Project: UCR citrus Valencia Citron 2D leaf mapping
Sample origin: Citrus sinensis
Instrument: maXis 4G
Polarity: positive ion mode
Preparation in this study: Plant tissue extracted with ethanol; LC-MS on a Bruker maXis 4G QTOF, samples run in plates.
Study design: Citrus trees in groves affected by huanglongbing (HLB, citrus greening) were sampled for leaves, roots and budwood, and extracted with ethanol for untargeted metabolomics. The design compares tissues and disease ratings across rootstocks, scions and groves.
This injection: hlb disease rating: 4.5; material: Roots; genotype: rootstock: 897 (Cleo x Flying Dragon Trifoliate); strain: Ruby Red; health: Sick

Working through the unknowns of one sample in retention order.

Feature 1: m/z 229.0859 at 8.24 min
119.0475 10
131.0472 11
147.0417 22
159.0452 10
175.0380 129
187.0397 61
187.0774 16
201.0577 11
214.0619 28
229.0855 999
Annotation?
Likely formula C14H12O3 ([M+H]+, ion C14H13O3+). This scan alone may not settle the call.
Assigned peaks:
229.0855 C14H13O3+ precursor
187.0397 C11H7O3+ loss of C3H6
175.0380 C10H7O3+ loss of C4H6
159.0452 C10H7O2+ loss of C4H6O
Candidates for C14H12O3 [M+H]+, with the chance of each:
Seselin, CC1(C)C=Cc2c(ccc3ccc(=O)oc23)O1: 0.17
Xanthyletin, CC1(C)C=Cc2cc3ccc(=O)oc3cc2O1: 0.10
something else: 0.73

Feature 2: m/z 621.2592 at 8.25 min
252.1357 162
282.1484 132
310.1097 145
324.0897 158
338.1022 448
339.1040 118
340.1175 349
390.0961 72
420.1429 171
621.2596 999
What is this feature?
Formula candidates: C37H37N2O7+ 0.21.

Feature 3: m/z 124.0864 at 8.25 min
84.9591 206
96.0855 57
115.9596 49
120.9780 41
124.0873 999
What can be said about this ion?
Best ion formula, uncertain: C6H10N3+. This scan alone may not settle the call.

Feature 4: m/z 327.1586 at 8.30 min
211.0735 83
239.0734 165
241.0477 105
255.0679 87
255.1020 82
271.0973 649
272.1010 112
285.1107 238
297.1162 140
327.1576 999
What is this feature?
Best ion formula, uncertain: C20H23O4+.
Assigned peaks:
327.1576 C20H23O4+ precursor
285.1107 C17H17O4+ loss of C3H6
271.0973 C16H15O4+ loss of C4H8
255.1020 C16H15O3+ loss of C4H8O
241.0477 C14H9O4+ loss of C6H14
211.0735 C14H11O2+ loss of C6H12O2

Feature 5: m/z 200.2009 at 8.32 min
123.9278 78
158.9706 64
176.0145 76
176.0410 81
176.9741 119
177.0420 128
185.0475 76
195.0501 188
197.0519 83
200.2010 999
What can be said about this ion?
Best ion formula, uncertain: C12H26NO+. This scan alone may not settle the call.

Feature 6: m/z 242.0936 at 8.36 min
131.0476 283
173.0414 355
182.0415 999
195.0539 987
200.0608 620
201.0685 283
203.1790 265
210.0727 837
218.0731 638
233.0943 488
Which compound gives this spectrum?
No annotation.

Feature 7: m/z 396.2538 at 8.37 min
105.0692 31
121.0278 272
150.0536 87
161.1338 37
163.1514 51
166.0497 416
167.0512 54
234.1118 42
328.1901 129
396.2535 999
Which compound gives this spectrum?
Best ion formula, uncertain: C25H34NO3+.
Assigned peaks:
396.2535 C25H34NO3+ precursor
328.1901 C20H26NO3+ loss of C5H8
234.1118 C13H16NO3+ loss of C12H18
166.0497 C8H8NO3+
161.1338 C12H17+
150.0536 C8H8NO2+
121.0278 C7H5O2+
105.0692 C8H9+

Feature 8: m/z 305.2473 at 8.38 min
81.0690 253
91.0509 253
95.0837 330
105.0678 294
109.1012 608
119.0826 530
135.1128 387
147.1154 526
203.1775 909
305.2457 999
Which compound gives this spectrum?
Composition C20H33O2+; not identified further. Some main peaks are unassigned, so the spectrum may be mixed.

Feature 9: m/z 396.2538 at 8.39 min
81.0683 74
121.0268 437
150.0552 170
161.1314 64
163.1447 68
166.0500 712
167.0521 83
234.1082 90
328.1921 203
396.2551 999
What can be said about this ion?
Best ion formula, uncertain: C25H34NO3+.
Assigned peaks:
396.2551 C25H34NO3+ precursor
328.1921 C20H26NO3+ loss of C5H8
166.0500 C8H8NO3+
161.1314 C12H17+
150.0552 C8H8NO2+
121.0268 C7H5O2+
81.0683 C6H9+

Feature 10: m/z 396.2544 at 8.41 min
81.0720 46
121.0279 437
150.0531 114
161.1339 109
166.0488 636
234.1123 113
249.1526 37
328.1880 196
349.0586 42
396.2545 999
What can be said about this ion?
Best ion formula, uncertain: C25H34NO3+.
Assigned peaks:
396.2545 C25H34NO3+ precursor
328.1880 C20H26NO3+ loss of C5H8
234.1123 C13H16NO3+ loss of C12H18
166.0488 C8H8NO3+
121.0279 C7H5O2+

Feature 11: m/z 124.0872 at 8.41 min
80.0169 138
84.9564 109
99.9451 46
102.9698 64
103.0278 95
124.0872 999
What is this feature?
Best ion formula, uncertain: C6H10N3+.

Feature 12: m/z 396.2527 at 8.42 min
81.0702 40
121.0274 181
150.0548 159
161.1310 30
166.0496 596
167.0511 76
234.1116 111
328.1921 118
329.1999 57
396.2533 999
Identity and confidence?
Best ion formula, uncertain: C25H34NO3+.
Assigned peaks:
396.2533 C25H34NO3+ precursor
328.1921 C20H26NO3+ loss of C5H8
234.1116 C13H16NO3+ loss of C12H18
166.0496 C8H8NO3+
161.1310 C12H17+
150.0548 C8H8NO2+
121.0274 C7H5O2+
81.0702 C6H9+

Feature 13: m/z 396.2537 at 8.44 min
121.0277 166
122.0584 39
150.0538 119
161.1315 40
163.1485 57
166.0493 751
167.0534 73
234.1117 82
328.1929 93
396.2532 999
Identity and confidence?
Best ion formula, uncertain: C25H34NO3+.
Assigned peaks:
396.2532 C25H34NO3+ precursor
328.1929 C20H26NO3+ loss of C5H8
234.1117 C13H16NO3+ loss of C12H18
166.0493 C8H8NO3+
163.1485 C12H19+
161.1315 C12H17+
150.0538 C8H8NO2+
121.0277 C7H5O2+

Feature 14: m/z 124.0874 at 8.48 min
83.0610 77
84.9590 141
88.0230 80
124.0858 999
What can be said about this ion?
Composition C6H10N3+; not identified further.

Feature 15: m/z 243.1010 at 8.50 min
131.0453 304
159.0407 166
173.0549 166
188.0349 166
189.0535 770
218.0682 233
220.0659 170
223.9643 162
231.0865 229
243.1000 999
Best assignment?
Best ion formula, uncertain: C15H15O3+.

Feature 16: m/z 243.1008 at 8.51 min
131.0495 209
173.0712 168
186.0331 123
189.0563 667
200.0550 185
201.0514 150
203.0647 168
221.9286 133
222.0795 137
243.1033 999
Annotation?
Best ion formula, uncertain: C15H15O3+.

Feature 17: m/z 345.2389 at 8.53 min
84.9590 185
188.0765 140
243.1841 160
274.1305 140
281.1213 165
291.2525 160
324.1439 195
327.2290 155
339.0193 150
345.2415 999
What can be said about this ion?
Best ion formula, uncertain: C22H33O3+. This scan alone may not settle the call. Some main peaks are unassigned, so the spectrum may be mixed.

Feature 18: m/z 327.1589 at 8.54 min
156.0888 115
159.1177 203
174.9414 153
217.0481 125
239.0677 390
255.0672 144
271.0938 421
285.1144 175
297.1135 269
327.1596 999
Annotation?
Composition C20H23O4+; not identified further.

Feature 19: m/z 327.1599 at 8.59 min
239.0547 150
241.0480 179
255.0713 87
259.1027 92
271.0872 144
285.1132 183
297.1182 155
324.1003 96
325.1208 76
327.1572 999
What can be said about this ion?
Best ion formula, uncertain: C20H23O4+.

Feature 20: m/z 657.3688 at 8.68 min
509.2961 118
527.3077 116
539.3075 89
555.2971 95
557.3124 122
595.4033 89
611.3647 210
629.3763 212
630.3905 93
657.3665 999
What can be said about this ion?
Precursor loses CO to 629.3763, CH2O2 to 611.3647.

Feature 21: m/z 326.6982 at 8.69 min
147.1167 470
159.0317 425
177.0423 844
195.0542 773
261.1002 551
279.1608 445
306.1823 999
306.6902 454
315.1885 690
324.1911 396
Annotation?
Precursor loses HF to 306.6902.

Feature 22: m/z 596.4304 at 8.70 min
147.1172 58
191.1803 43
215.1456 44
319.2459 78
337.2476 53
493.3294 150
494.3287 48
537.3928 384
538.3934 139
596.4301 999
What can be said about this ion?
Fragments with one fitting formula: 147.1172 C11H15+.

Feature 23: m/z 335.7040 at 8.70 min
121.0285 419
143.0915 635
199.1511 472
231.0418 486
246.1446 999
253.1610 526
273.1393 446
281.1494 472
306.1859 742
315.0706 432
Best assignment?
Not annotated.

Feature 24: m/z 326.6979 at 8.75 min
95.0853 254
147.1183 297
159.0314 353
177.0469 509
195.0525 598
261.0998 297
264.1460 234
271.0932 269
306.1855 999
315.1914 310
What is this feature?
Fragments with one fitting formula: 95.0853 C7H11+.

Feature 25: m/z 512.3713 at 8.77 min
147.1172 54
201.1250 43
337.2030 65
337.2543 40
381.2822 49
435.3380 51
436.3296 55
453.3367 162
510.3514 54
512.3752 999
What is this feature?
Best ion formula, uncertain: C32H50NO4+. This scan alone may not settle the call.

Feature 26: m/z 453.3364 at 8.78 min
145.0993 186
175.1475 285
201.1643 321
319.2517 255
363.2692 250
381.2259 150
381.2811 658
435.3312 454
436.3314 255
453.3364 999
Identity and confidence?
Composition C30H45O3+; not identified further.

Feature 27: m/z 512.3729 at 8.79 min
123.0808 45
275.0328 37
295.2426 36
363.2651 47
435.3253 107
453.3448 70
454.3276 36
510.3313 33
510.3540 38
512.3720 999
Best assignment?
Best ion formula, uncertain: C32H50NO4+. This scan alone may not settle the call.

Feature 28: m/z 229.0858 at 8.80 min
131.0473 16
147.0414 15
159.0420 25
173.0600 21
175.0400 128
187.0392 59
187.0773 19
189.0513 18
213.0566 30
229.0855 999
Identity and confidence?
Likely formula C14H12O3 ([M+H]+, ion C14H13O3+). This scan alone may not settle the call.
Assigned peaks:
229.0855 C14H13O3+ precursor
187.0392 C11H7O3+ loss of C3H6
175.0400 C10H7O3+ loss of C4H6
173.0600 C11H9O2+ loss of C3H4O
Candidates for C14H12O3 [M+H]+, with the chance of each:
Seselin, CC1(C)C=Cc2c(ccc3ccc(=O)oc23)O1: 0.17
Xanthyletin, CC1(C)C=Cc2cc3ccc(=O)oc3cc2O1: 0.10
something else: 0.73

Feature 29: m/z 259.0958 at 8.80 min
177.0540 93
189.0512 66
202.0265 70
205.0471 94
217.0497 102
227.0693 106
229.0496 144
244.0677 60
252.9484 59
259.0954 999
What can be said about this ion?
Likely formula C15H14O4 ([M+H]+, ion C15H15O4+).

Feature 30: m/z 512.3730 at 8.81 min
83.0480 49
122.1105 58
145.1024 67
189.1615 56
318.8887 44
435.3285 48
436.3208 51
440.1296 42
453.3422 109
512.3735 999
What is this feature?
Best ion formula, uncertain: C32H50NO4+. This scan alone may not settle the call.
